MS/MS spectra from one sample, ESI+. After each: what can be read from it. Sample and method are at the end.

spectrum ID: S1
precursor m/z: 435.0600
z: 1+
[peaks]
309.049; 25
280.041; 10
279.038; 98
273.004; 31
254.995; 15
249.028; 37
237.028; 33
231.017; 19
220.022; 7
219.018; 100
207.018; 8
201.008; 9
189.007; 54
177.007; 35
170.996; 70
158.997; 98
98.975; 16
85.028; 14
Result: Reads as metal adduct ion. Estimated probability 0.52. Eluted at 19 s.

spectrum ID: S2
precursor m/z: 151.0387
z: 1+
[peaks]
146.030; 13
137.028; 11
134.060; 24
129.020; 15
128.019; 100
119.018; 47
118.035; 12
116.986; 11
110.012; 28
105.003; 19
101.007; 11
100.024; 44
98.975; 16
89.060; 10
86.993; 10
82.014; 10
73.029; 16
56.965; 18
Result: Ion formula probably C8H7O3+. Another ion of the same compound would help confirm this. Some main peaks are unassigned, so the spectrum may be mixed. Eluted at 19 s.

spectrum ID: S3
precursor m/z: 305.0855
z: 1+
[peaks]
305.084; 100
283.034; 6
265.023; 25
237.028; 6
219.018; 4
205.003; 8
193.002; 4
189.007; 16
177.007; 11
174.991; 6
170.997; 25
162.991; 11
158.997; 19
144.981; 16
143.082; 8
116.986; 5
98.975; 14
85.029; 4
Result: Reads as metal adduct ion. Estimated probability 0.60. Eluted at 19 s.

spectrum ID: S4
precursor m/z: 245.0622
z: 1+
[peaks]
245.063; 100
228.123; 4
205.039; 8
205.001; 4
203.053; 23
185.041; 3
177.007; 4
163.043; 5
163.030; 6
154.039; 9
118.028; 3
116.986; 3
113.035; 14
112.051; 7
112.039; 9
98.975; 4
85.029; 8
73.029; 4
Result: Ion formula probably C8H14NaO7+. A better scan would help confirm this. Eluted at 20 s.

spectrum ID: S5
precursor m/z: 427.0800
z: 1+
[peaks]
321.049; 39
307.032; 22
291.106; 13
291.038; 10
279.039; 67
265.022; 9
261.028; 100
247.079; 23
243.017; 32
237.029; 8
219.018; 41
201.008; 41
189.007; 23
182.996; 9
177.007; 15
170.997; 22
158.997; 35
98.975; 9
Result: Formula candidates: C17H19N2O9S+ (94% of fragment height). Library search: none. Eluted at 21 s.

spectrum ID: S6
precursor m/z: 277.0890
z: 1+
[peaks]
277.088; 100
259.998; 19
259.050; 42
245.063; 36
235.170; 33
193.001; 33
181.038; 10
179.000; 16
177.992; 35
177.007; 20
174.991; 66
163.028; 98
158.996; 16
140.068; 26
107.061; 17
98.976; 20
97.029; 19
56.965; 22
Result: Probably not a sample metabolite as such: calcium adduct ion, CaC9H21N2O3S+. Estimated probability 0.61. Eluted at 22 s.

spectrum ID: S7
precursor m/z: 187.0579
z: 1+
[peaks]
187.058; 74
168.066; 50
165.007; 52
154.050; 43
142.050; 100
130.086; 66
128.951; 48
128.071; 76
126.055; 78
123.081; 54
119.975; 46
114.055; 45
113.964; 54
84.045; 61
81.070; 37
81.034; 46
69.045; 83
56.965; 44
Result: Low-mass fragments fit 142.050 C6H8NO3+, 114.055 C5H8NO2+, 84.045 C4H6NO+, 69.045 C3H5N2+. Often a marker: 84.045 (glutamate or glutamine fragment); isomers are possible. No formula scored well. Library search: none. Eluted at 22 s.

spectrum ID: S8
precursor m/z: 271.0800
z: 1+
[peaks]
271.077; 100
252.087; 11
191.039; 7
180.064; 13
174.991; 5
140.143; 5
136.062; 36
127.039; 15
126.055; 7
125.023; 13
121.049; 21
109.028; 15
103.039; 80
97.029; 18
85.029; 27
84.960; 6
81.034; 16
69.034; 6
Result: Losses from the precursor: C6H10O4 to 125.023, C6H10O5 to 109.028. Low-mass fragments fit 103.039 C4H7O3+, 85.029 C4H5O2+, 69.034 C4H5O+. No formula scored well. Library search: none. Eluted at 22 s.

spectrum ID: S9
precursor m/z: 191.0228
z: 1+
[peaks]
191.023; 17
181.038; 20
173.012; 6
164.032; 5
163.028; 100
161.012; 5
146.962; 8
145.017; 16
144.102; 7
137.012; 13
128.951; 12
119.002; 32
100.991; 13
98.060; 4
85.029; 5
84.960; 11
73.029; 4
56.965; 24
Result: Probably not a sample metabolite as such: calcium adduct ion, CaC5H11O5+. Estimated probability 0.58. Eluted at 22 s.

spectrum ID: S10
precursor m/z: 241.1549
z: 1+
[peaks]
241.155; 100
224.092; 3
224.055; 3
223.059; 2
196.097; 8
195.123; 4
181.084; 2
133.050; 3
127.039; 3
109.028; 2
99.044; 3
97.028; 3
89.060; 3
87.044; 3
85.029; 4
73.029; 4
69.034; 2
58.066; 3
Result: Ion formula probably C12H21N2O3+. Estimated probability 0.58. Eluted at 23 s.
Fragment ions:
241.155: precursor
196.097: C10H14NO3+
127.039: C6H7O3+
109.028: C6H5O2+
99.044: C5H7O2+
97.028: C5H5O2+
87.044: C4H7O2+
85.029: C4H5O2+
73.029: C3H5O2+
69.034: C4H5O+
58.066: C3H8N+

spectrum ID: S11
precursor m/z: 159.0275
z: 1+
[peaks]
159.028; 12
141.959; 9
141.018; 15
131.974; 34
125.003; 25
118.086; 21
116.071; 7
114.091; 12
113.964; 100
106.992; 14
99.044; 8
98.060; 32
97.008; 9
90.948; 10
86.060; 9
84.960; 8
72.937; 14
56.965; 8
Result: No formula scored well. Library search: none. Eluted at 23 s.

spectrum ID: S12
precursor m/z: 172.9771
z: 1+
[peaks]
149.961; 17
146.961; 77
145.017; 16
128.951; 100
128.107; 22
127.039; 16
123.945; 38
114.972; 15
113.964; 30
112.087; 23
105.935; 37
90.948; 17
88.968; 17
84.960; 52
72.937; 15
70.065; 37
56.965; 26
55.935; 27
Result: Probably not a sample metabolite as such: iron adduct ion, FeC4H7NO3+. Estimated probability 0.95. Eluted at 23 s.

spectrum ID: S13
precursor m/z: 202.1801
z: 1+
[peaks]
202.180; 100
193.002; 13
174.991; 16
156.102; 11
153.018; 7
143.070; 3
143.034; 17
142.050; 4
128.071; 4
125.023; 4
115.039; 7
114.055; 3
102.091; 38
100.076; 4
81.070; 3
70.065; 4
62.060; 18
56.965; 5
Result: Composition C11H24NO2+; not identified further. Eluted at 23 s.

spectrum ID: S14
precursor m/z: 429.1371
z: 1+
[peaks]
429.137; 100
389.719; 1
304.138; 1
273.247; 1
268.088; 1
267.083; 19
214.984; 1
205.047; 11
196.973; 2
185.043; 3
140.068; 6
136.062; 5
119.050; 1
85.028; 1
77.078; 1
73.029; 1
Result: Tentatively COc1cc(C(O)C(O)CO)cc(OC)c1OC1OC(CO)C(O)C(O)C1O or a related isomer (C17H26O11, [M+Na]+). Likely class: Organooxygen compounds. Estimated probability 0.66. Eluted at 23 s.
Possible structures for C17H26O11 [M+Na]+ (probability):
COc1cc(C(O)C(O)CO)cc(OC)c1OC1OC(CO)C(O)C(O)C1O, p=0.66
COc1cc(C(O)C(O)COC2OC(CO)C(O)C(O)C2O)cc(OC)c1O, p=0.03
other, p=0.31
Fragment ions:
429.137: precursor
267.083: C11H16NaO6+
205.047: C9H10NaO4+
185.043: C6H10NaO5+
85.028: C4H5O2+
73.029: C3H5O2+

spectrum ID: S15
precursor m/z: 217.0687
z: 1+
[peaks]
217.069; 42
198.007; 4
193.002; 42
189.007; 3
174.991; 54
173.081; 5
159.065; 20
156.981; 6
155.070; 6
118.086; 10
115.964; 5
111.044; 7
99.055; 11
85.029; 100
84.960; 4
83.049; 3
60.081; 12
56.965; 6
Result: Likely formula C7H14O6 ([M+Na]+, ion C7H14NaO6+). Eluted at 24 s.

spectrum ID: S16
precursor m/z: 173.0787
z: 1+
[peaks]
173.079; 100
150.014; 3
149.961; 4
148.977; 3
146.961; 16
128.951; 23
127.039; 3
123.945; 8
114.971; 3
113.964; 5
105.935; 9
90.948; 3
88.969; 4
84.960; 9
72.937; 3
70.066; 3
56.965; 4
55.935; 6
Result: Low-mass fragments fit 127.039 C6H7O3+, 70.066 C4H8N+. No formula scored well. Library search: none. Eluted at 24 s.

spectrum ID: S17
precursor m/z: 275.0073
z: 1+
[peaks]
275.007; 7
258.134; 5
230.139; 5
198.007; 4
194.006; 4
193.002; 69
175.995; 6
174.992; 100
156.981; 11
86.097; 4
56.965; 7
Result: Reads as metal adduct ion. Estimated probability 0.89. Eluted at 24 s.

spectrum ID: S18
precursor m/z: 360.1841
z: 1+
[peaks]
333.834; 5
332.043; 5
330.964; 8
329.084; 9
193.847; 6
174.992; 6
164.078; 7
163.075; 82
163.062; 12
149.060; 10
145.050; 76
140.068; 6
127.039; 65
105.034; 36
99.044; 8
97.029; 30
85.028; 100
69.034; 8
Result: Ion formula probably C13H30NO10+. A better scan would help confirm this. Estimated probability 0.73. Eluted at 24 s.
Fragment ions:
163.075: C10H11O2+
163.062: C9H9NO2+•
149.060: C9H9O2+
145.050: C6H9O4+
127.039: C6H7O3+
105.034: C7H5O+
99.044: C5H7O2+
97.029: C5H5O2+
85.028: C4H5O2+
69.034: C4H5O+

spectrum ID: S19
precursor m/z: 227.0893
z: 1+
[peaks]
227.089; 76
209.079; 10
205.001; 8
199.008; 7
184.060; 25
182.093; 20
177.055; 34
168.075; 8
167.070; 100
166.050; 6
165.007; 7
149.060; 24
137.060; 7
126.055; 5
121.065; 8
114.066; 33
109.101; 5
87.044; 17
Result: Ion formula probably C9H16NaO5+. Another ion of the same compound would help confirm this. Estimated probability 0.79. Eluted at 24 s.
Fragment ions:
227.089: precursor
209.079: C9H14NaO4+
167.070: C9H11O3+
149.060: C9H9O2+
137.060: C8H9O2+
121.065: C8H9O+
109.101: C8H13+
87.044: C4H7O2+

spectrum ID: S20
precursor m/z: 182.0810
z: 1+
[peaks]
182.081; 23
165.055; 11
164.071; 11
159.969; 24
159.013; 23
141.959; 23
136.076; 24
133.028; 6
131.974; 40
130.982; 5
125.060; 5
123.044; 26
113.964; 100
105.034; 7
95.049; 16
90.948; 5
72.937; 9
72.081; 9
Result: Composition C9H12NO3+; not identified further. Some main peaks are unassigned, so the spectrum may be mixed. Eluted at 25 s.

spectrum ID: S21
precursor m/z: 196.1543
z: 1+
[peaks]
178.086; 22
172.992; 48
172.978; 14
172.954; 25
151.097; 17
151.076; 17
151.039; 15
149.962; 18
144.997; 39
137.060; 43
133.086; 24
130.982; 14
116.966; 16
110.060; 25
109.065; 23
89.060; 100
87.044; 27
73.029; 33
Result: Ion formula probably C8H22NO4+. Eluted at 26 s.

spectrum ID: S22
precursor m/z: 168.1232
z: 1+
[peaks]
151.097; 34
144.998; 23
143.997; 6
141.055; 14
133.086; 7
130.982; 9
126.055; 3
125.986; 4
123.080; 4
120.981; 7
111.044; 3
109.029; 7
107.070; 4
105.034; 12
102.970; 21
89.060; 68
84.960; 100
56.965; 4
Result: Composition C6H18NO4+; not identified further. Some main peaks are unassigned, so the spectrum may be mixed. Eluted at 26 s.

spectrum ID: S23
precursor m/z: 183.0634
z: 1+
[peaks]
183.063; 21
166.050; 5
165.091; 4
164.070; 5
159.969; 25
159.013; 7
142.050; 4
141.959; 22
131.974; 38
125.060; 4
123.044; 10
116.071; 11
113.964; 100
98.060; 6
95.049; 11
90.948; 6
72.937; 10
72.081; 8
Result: Composition C7H12NaO4+; not identified further. Another ion of the same compound would help confirm this. Some main peaks are unassigned, so the spectrum may be mixed. Eluted at 26 s.

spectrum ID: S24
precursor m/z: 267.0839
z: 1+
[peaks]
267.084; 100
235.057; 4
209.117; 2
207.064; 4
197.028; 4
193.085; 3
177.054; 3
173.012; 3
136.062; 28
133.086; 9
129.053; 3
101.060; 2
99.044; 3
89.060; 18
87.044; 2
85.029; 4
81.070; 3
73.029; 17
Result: Ion formula probably C11H16NaO6+. A better scan would help confirm this. Estimated probability 0.74. Eluted at 27 s.
Fragment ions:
267.084: precursor
235.057: C10H12NaO5+
207.064: C11H11O4+
193.085: C11H13O3+
177.054: C10H9O3+
133.086: C6H13O3+
101.060: C5H9O2+
99.044: C5H7O2+
89.060: C4H9O2+
87.044: C4H7O2+
85.029: C4H5O2+
81.070: C6H9+
73.029: C3H5O2+

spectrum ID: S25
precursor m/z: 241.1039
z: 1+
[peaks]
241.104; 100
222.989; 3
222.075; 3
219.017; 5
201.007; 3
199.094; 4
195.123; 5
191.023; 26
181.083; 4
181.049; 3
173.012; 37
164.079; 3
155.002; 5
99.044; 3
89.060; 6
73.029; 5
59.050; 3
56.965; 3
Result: Ion formula probably C10H18NaO5+. Another ion of the same compound would help confirm this. Eluted at 27 s.

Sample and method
Organism: Homo sapiens
Mass spectrometer: Q Exactive
Time: day 4
Extract: ethanol-water (9:1)
Material: oral cavity swab
Method: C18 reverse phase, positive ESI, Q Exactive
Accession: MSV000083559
